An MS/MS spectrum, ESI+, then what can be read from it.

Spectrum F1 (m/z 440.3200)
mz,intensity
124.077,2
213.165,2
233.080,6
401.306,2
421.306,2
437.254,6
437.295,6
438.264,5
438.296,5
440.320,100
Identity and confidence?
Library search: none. No formula scored well. Observed at 258 s.

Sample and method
Organism or sample type: Homo sapiens
Mass spectrometer: impact
Method: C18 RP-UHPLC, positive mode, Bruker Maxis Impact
Material: Stool
Title: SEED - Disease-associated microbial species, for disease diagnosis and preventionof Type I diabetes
